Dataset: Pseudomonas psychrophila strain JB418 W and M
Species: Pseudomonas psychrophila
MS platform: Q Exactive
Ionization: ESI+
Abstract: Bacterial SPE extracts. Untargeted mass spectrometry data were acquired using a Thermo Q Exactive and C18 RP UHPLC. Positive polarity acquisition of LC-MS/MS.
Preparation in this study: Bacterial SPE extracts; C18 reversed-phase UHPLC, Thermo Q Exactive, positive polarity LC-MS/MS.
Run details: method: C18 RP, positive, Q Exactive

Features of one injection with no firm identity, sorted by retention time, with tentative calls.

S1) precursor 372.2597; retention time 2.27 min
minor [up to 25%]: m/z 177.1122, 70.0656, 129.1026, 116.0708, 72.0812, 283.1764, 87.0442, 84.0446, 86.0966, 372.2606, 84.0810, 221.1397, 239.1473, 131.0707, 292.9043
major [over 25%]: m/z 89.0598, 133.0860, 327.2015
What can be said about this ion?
Ion C16H38NO8+, likely [M+NH4]+ of C16H34O8; structure open. Confidence 0.86.
Structure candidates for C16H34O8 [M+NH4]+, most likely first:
  CCOCCOCCOCCOCCOCCOCCOCCO (30%)
  CCC(O)COCCOCCOCCOCCOCCOCCO (5%)
  other (65%)
Peak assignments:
  372.2606 C16H38NO8+ (precursor)
  327.2015 C14H31O8+
  177.1122 C8H17O4+
  133.0860 C6H13O3+
  89.0598 C4H9O2+

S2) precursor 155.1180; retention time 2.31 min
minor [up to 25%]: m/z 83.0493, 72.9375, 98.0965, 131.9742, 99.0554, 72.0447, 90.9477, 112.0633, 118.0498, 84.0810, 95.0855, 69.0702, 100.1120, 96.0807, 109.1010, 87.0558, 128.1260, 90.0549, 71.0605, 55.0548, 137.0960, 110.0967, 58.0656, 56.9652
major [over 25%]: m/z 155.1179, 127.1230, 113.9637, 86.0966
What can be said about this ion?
Ion C8H15N2O+, likely [M+H]+ of C8H14N2O; structure open. Confidence 0.72.
Peak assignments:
  155.1179 C8H15N2O+ (precursor)
  127.1230 C7H15N2+
  100.1120 C6H14N+
  99.0554 C4H7N2O+
  98.0965 C6H12N+
  96.0807 C6H10N+
  95.0855 C7H11+
  87.0558 C3H7N2O+
  86.0966 C5H12N+
  84.0810 C5H10N+
  83.0493 C5H7O+
  72.0447 C3H6NO+
  69.0702 C5H9+

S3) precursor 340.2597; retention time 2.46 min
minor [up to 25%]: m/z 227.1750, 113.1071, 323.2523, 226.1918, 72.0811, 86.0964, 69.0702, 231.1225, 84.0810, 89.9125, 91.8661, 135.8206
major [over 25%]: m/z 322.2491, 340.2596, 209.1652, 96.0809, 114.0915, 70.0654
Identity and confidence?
Tentatively O=C1CCCCCNC(=O)CCCCCNC(=O)CCCCCN1 or a related isomer (C18H33N3O3, [M+H]+). Confidence 0.52.
Structure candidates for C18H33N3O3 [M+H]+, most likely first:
  O=C1CCCCCNC(=O)CCCCCNC(=O)CCCCCN1 (43%)
  other (57%)
Peak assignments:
  340.2596 C18H34N3O3+ (precursor)
  322.2491 C18H32N3O2+
  227.1750 C12H23N2O2+
  226.1918 C12H24N3O+
  209.1652 C12H21N2O+
  114.0915 C6H12NO+
  113.1071 C6H13N2+
  96.0809 C6H10N+
  86.0964 C5H12N+
  72.0811 C4H10N+
  70.0654 C4H8N+
  69.0702 C5H9+

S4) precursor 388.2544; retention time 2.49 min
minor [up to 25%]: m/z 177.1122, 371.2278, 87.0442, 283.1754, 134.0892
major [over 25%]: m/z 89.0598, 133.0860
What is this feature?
Likely Octaethylene glycol, OCCOCCOCCOCCOCCOCCOCCOCCO (C16H34O9, [M+NH4]+). Class: Organooxygen compounds. Confidence 0.90.
Structure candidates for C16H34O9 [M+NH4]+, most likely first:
  Octaethylene glycol, OCCOCCOCCOCCOCCOCCOCCOCCO (90%)
  other (10%)
Peak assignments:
  371.2278 C16H35O9+
  177.1122 C8H17O4+ (piece *CCOCCOCCOCCO)
  133.0860 C6H13O3+ (piece *CCOCCOCCO)
  89.0598 C4H9O2+ (piece *CCOCCO)

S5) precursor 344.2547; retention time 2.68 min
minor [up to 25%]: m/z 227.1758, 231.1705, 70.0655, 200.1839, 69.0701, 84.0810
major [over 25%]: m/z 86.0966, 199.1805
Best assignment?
Tentatively Leu-Ile-Val, CCC(C)C(NC(=O)C(N)CC(C)C)C(=O)NC(C(=O)O)C(C)C or a related isomer (C17H33N3O4, [M+H]+). Confidence 0.52.
Structure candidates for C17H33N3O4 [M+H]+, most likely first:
  Ile-Ile-Val, CCC(C)C(N)C(=O)NC(C(=O)NC(C(=O)O)C(C)C)C(C)CC (18%)
  Leu-Ile-Val, CCC(C)C(NC(=O)C(N)CC(C)C)C(=O)NC(C(=O)O)C(C)C (7%)
  Ile-Leu-Val, CCC(C)C(N)C(=O)NC(CC(C)C)C(=O)NC(C(=O)O)C(C)C (7%)
  Leu-Leu-Val, CC(C)CC(N)C(=O)NC(CC(C)C)C(=O)NC(C(=O)O)C(C)C (5%)
  other (63%)
Peak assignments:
  231.1705 C11H23N2O3+
  227.1758 C12H23N2O2+
  199.1805 C11H23N2O+
  86.0966 C5H12N+

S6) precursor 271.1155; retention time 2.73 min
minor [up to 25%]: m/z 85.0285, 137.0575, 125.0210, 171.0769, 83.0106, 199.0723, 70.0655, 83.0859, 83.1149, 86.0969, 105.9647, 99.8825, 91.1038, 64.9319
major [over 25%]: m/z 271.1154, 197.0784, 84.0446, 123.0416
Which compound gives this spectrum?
Ion formula probably C11H20NaO6+. This spectrum alone may not be enough to confirm it. Confidence 0.61.
Peak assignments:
  271.1154 C11H20NaO6+ (precursor)
  197.0784 C8H14NaO4+
  137.0575 C6H10NaO2+
  125.0210 C4H6NaO3+
  123.0416 C5H8NaO2+
  85.0285 C4H5O2+
  83.0859 C6H11+
  83.0106 C2H4NaO2+

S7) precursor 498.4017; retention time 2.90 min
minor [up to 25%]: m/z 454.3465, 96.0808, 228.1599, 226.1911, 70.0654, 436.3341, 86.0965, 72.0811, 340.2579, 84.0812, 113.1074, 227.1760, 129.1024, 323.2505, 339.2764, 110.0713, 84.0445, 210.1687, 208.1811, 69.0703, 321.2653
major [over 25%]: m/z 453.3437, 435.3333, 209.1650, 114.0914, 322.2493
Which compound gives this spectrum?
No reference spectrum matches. Formula: undetermined. Losses from the precursor: C2H7N to 453.3437. Small ions: 114.0914 C6H12NO+, 96.0808 C6H10N+, 86.0965 C5H12N+, 72.0811 C4H10N+, 70.0654 C4H8N+.

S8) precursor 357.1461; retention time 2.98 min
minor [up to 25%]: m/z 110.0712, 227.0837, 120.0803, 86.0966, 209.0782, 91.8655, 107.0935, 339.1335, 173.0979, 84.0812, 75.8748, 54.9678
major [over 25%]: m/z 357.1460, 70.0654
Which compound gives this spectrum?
Ion formula probably C20H17N6O+.

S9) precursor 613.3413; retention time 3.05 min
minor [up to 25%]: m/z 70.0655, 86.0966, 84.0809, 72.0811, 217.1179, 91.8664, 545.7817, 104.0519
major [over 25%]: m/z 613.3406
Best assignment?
Ion formula probably C33H49N4O5S+. A better scan would help confirm this. Confidence 0.69.
Peak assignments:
  613.3406 C33H49N4O5S+ (precursor)
  217.1179 C9H17N2O4+
  104.0519 C4H10NS+
  86.0966 C5H12N+
  84.0809 C5H10N+
  72.0811 C4H10N+
  70.0655 C4H8N+

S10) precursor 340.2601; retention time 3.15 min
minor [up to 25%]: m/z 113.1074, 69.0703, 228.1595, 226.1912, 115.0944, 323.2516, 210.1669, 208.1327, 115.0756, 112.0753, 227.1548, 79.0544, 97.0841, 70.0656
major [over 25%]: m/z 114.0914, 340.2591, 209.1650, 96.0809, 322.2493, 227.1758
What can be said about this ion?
Tentatively O=C1CCCCCNC(=O)CCCCCNC(=O)CCCCCN1 or a related isomer (C18H33N3O3, [M+H]+). Class: Lactams. Confidence 0.52.
Structure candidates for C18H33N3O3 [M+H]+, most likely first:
  O=C1CCCCCNC(=O)CCCCCNC(=O)CCCCCN1 (45%)
  other (55%)
Peak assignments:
  340.2591 C18H34N3O3+ (precursor)
  322.2493 C18H32N3O2+
  228.1595 C12H22NO3+
  227.1758 C12H23N2O2+
  226.1912 C12H24N3O+
  209.1650 C12H21N2O+
  114.0914 C6H12NO+
  113.1074 C6H13N2+
  96.0809 C6H10N+
  69.0703 C5H9+

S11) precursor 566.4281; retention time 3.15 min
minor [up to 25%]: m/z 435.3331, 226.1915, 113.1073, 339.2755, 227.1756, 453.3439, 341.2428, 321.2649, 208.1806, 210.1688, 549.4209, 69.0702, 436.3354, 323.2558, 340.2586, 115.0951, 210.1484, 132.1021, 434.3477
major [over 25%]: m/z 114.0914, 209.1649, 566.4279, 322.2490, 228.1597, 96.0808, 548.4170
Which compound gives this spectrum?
[M+H]+ of C30H55N5O5; best candidate, uncertain: O=C1CCCCCNC(=O)CCCCCNC(=O)CCCCCNC(=O)CCCCCNC(=O)CCCCCN1. Confidence 0.58.
Structure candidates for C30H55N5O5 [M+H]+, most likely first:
  O=C1CCCCCNC(=O)CCCCCNC(=O)CCCCCNC(=O)CCCCCNC(=O)CCCCCN1 (58%)
  other (42%)
Peak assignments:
  566.4279 C30H56N5O5+ (precursor)
  548.4170 C30H54N5O4+
  453.3439 C24H45N4O4+
  435.3331 C24H43N4O3+
  341.2428 C18H33N2O4+
  339.2755 C18H35N4O2+
  322.2490 C18H32N3O2+
  321.2649 C18H33N4O+
  228.1597 C12H22NO3+
  227.1756 C12H23N2O2+
  226.1915 C12H24N3O+
  209.1649 C12H21N2O+
  208.1806 C12H22N3+
  114.0914 C6H12NO+
  113.1073 C6H13N2+
  96.0808 C6H10N+
  69.0702 C5H9+

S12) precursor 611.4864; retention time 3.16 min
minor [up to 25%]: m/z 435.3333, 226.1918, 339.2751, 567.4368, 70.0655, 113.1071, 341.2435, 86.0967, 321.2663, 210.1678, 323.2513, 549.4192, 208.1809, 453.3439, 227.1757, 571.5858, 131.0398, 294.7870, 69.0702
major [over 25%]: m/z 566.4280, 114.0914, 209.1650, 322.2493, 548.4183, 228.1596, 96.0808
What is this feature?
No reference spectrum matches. Tentative formulas, best first: C32H63N6O5+ (score 0.18, explains 92%). Losses from the precursor: C2H7N to 566.4280. Small ions: 114.0914 C6H12NO+, 113.1071 C6H13N2+, 96.0808 C6H10N+, 86.0967 C5H12N+, 70.0655 C4H8N+. Often a marker: 70.0655 (proline immonium); isomers are possible.

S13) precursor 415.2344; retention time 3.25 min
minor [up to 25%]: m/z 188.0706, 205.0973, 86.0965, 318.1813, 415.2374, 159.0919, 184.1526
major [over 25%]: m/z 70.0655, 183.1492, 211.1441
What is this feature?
Tentatively CCC(C)C(NC(=O)C1CCCN1)C(=O)NC(Cc1c[nH]c2ccccc12)C(=O)O or a related isomer (C22H30N4O4, [M+H]+). Confidence 0.53.
Structure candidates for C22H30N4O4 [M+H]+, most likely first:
  CC(C)CC(NC(=O)C1CCCN1)C(=O)NC(Cc1c[nH]c2ccccc12)C(=O)O (23%)
  CCC(C)C(NC(=O)C1CCCN1)C(=O)NC(Cc1c[nH]c2ccccc12)C(=O)O (10%)
  other (67%)
Peak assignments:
  415.2374 C22H31N4O4+ (precursor)
  318.1813 C17H24N3O3+
  211.1441 C11H19N2O2+
  205.0973 C11H13N2O2+
  188.0706 C11H10NO2+
  183.1492 C10H19N2O+
  159.0919 C10H11N2+
  86.0965 C5H12N+
  70.0655 C4H8N+

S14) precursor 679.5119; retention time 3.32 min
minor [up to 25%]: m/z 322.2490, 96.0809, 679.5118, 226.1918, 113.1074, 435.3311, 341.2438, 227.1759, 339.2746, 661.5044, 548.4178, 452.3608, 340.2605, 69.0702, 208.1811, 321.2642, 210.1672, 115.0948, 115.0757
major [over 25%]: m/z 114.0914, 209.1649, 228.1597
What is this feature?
[M+H]+ of C36H66N6O6; best candidate, uncertain: O=C1CCCCCNC(=O)CCCCCNC(=O)CCCCCNC(=O)CCCCCNC(=O)CCCCCNC(=O)CCCCCN1. A better scan would help confirm this. Confidence 0.69.
Structure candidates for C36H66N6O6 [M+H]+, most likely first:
  O=C1CCCCCNC(=O)CCCCCNC(=O)CCCCCNC(=O)CCCCCNC(=O)CCCCCNC(=O)CCCCCN1 (69%)
  other (31%)
Peak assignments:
  679.5118 C36H67N6O6+ (precursor)
  548.4178 C30H54N5O4+
  339.2746 C18H35N4O2+
  322.2490 C18H32N3O2+
  228.1597 C12H22NO3+
  227.1759 C12H23N2O2+
  226.1918 C12H24N3O+
  209.1649 C12H21N2O+
  114.0914 C6H12NO+
  113.1074 C6H13N2+
  96.0809 C6H10N+

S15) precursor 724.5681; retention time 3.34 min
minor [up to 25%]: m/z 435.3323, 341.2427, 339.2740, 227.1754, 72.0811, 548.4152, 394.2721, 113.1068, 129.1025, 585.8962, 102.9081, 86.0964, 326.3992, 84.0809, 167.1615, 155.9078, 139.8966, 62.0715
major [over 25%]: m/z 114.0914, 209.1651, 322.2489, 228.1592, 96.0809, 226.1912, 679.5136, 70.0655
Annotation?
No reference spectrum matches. Formula: undetermined. Small ions: 129.1025 C6H13N2O+, 114.0914 C6H12NO+, 113.1068 C6H13N2+, 96.0809 C6H10N+, 86.0964 C5H12N+, 84.0809 C5H10N+, 72.0811 C4H10N+, 70.0655 C4H8N+. Often a marker: 70.0655 (proline immonium); isomers are possible.

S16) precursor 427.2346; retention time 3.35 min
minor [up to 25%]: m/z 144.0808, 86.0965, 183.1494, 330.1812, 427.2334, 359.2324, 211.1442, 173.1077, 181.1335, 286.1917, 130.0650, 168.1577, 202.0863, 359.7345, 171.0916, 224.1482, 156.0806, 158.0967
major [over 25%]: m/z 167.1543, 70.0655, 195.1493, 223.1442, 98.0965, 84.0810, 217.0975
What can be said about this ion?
Ion C23H31N4O4+, likely [M+H]+ of C23H30N4O4; structure open. Confidence 0.72.
Peak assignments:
  427.2334 C23H31N4O4+ (precursor)
  359.2324 C21H31N2O3+
  330.1812 C18H24N3O3+
  286.1917 C17H24N3O+
  223.1442 C12H19N2O2+
  217.0975 C12H13N2O2+
  211.1442 C11H19N2O2+
  195.1493 C11H19N2O+
  183.1494 C10H19N2O+
  181.1335 C10H17N2O+
  173.1077 C11H13N2+
  167.1543 C10H19N2+
  144.0808 C10H10N+
  130.0650 C9H8N+
  98.0965 C6H12N+
  86.0965 C5H12N+
  84.0810 C5H10N+
  70.0655 C4H8N+

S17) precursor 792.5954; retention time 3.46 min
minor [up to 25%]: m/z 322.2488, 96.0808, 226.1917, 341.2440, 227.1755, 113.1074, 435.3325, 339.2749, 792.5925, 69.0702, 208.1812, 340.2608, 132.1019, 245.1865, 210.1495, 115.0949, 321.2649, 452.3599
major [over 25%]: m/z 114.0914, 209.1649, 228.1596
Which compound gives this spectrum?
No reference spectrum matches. Formula: undetermined. Small ions: 114.0914 C6H12NO+, 113.1074 C6H13N2+, 96.0808 C6H10N+.

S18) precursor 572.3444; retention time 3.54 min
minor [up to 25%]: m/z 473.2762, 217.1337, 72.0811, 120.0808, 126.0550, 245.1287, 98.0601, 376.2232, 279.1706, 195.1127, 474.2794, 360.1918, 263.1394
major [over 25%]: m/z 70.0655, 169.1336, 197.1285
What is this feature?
Tentatively CC(C)CC(NC(=O)C(Cc1ccccc1)NC(=O)C1CCCN1C(=O)C1CCCN1C(=O)C(N)C(C)C)C(=O)O or a related isomer (C30H45N5O6, [M+H]+). Confidence 0.62.
Structure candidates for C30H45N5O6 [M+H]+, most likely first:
  CC(C)CC(NC(=O)C(Cc1ccccc1)NC(=O)C1CCCN1C(=O)C1CCCN1C(=O)C(N)C(C)C)C(=O)O (62%)
  other (38%)
Peak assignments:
  473.2762 C25H37N4O5+
  376.2232 C20H30N3O4+
  279.1706 C15H23N2O3+
  245.1287 C14H17N2O2+
  217.1337 C13H17N2O+
  197.1285 C10H17N2O2+
  169.1336 C9H17N2O+
  126.0550 C6H8NO2+
  120.0808 C8H10N+
  98.0601 C5H8NO+
  72.0811 C4H10N+
  70.0655 C4H8N+

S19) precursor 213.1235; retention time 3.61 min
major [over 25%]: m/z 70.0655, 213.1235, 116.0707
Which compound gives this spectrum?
Tentatively Pro-Pro, O=C(O)C1CCCN1C(=O)C1CCCN1 or a related isomer (C10H16N2O3, [M+H]+). Confidence 0.51.
Structure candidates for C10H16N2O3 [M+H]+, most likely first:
  Pro-Pro, O=C(O)C1CCCN1C(=O)C1CCCN1 (47%)
  other (53%)
Peak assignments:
  213.1235 C10H17N2O3+ (precursor)
  116.0707 C5H10NO2+
  70.0655 C4H8N+
